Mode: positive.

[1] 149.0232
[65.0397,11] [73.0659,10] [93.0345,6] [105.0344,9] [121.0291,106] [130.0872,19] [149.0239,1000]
By mass alone: 93.0345 C6H5O+. No confident formula. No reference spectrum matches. Elutes at 195 s.

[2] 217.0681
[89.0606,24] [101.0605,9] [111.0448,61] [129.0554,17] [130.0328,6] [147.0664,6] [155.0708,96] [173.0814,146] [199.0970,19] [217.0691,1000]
By mass alone: 101.0605 C5H9O2+, 89.0606 C4H9O2+. No confident formula. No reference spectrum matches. Elutes at 149 s.

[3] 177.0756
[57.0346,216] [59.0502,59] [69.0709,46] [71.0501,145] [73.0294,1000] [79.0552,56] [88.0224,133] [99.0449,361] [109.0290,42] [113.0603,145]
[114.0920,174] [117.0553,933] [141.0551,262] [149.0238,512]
By mass alone: 117.0553 C5H9O3+, 114.0920 C6H12NO+, 113.0603 C6H9O2+, 99.0449 C5H7O2+, 79.0552 C6H7+. No confident formula. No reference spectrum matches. Elutes at 150 s.

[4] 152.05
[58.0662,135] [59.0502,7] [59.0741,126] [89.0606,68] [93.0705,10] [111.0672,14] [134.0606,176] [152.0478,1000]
By mass alone: 89.0606 C4H9O2+. No confident formula. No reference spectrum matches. Elutes at 155 s.

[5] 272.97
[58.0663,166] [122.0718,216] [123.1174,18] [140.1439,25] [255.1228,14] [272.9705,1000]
No confident formula. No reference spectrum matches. Elutes at 193 s.

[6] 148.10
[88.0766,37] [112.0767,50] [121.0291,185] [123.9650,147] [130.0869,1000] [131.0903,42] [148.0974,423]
No confident formula. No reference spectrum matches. Elutes at 179 s.

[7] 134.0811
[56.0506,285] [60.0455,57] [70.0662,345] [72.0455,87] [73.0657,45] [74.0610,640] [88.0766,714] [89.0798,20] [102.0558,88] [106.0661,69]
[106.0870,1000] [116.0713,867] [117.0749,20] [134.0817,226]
By mass alone: 116.0713 C5H10NO2+, 106.0870 C4H12NO2+, 102.0558 C4H8NO2+, 88.0766 C4H10NO+. No confident formula. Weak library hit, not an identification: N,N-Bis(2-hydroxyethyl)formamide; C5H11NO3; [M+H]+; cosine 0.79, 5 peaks. Elutes at 152 s.

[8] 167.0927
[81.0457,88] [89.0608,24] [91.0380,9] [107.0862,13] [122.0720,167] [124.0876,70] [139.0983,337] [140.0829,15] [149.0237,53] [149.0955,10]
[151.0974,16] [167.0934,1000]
By mass alone: 139.0983 C6H11N4+, 124.0876 C6H10N3+, 122.0720 C6H8N3+, 81.0457 C4H5N2+. No confident formula. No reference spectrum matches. Elutes at 174 s.

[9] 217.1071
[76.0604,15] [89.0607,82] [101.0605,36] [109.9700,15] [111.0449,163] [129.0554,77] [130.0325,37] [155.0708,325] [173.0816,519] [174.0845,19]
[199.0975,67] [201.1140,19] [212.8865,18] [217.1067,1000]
By mass alone: 173.0816 C8H13O4+, 155.0708 C8H11O3+, 129.0554 C6H9O3+, 111.0449 C6H7O2+, 101.0605 C5H9O2+, 89.0607 C4H9O2+. No confident formula. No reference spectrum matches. Elutes at 168 s.

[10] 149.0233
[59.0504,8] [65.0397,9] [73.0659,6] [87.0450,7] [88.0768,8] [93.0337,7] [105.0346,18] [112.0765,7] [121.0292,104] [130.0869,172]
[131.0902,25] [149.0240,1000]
No confident formula. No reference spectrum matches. Elutes at 163 s.

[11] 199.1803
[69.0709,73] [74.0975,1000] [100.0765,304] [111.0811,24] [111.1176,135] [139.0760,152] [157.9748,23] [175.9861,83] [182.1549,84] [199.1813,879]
By mass alone: 111.1176 C8H15+, 100.0765 C5H10NO+. No confident formula. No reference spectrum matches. Elutes at 140 s.

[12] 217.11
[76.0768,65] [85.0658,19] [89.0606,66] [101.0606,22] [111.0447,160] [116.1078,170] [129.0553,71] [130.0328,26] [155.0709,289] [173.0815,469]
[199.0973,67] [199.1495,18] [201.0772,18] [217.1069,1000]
By mass alone: 116.1078 C6H14NO+. No confident formula. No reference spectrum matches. Elutes at 203 s.

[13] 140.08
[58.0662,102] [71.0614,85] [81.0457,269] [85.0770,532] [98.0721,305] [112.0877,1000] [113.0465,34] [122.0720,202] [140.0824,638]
By mass alone: 85.0770 C4H9N2+. No confident formula. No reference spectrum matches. Elutes at 182 s.

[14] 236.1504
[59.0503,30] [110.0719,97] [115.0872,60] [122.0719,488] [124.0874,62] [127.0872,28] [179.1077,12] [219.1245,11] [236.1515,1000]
By mass alone: 127.0872 C6H11N2O+, 124.0874 C6H10N3+, 122.0719 C6H8N3+, 115.0872 C5H11N2O+, 110.0719 C5H8N3+. No confident formula. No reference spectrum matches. Elutes at 212 s.

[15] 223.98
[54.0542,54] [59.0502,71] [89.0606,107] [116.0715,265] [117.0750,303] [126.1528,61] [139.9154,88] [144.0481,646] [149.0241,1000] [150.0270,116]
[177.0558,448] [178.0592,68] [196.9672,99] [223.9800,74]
No confident formula. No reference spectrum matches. Elutes at 136 s.

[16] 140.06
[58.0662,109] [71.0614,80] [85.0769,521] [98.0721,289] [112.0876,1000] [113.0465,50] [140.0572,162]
No confident formula. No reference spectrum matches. Elutes at 144 s.

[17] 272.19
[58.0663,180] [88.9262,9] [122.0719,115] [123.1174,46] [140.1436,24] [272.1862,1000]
By mass alone: 140.1436 C9H18N+, 123.1174 C9H15+. No confident formula. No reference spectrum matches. Elutes at 195 s.

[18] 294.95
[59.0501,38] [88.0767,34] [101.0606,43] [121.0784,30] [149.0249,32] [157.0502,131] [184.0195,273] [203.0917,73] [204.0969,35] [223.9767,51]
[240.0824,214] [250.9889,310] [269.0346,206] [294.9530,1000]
By mass alone: 88.0767 C4H10NO+, 59.0501 C3H7O+. No confident formula. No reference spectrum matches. Elutes at 221 s.

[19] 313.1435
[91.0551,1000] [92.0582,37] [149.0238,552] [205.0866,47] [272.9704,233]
By mass alone: 91.0551 C7H7+. No confident formula. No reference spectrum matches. Elutes at 224 s.

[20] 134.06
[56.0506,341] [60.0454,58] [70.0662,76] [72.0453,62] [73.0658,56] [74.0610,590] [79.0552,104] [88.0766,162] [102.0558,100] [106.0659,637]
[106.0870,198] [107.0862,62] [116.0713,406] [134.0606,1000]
By mass alone: 106.0659 C7H8N+, 79.0552 C6H7+, 73.0658 C4H9O+, 72.0453 C3H6NO+. No confident formula. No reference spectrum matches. Elutes at 144 s.

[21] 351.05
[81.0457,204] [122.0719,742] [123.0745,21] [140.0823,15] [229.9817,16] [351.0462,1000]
By mass alone: 122.0719 C6H8N3+, 81.0457 C4H5N2+. No confident formula. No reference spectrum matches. Elutes at 147 s.

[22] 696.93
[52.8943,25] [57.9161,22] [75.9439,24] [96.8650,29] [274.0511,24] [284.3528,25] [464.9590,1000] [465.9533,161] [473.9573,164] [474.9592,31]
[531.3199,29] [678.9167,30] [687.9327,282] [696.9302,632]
Likely inorganic or metal-containing ion. (p = 0.80). Elutes at 187 s.

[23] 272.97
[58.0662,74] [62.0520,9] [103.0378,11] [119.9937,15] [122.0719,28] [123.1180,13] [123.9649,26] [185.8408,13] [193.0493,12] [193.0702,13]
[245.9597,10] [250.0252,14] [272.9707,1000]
No confident formula. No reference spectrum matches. Elutes at 172 s.

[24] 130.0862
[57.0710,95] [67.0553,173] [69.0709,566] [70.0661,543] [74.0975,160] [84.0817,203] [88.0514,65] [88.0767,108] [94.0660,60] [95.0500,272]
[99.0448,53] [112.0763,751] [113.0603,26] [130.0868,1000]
By mass alone: 112.0763 C6H10NO+, 99.0448 C5H7O2+, 88.0767 C4H10NO+, 84.0817 C5H10N+. No confident formula. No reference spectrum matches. Elutes at 150 s.

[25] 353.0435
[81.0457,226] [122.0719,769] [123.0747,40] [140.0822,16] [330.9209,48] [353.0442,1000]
By mass alone: 122.0719 C6H8N3+, 81.0457 C4H5N2+. No confident formula. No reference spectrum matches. Elutes at 146 s.

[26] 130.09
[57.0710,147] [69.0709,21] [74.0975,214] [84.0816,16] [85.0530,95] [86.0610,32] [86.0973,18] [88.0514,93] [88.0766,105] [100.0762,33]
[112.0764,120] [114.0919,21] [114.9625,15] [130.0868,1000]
No confident formula. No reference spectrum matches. Elutes at 181 s.

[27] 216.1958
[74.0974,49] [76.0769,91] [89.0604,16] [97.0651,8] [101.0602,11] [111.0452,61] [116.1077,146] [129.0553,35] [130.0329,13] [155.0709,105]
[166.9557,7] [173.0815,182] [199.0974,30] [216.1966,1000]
By mass alone: 116.1077 C6H14NO+, 101.0602 C5H9O2+, 89.0604 C4H9O2+, 74.0974 C4H12N+. No confident formula. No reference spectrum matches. Elutes at 211 s.

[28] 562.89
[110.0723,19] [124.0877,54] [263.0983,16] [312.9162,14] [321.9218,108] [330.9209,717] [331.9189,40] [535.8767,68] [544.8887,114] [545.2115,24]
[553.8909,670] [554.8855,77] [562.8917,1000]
Likely inorganic or metal-containing ion. (p = 0.80). Elutes at 160 s.

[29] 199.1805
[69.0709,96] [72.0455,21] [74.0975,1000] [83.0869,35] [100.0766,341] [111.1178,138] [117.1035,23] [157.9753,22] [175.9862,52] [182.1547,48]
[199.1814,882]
By mass alone: 111.1178 C8H15+, 100.0766 C5H10NO+. No confident formula. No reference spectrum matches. Elutes at 199 s.

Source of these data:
MS platform: Q Exactive
Preparation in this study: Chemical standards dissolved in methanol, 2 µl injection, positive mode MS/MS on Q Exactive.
Run type: standard
Extract: methanol
Method: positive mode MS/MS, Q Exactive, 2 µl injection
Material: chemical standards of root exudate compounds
Title: Library of exudate compounds
Tags: Exudates, compounds, LCMS
Accession: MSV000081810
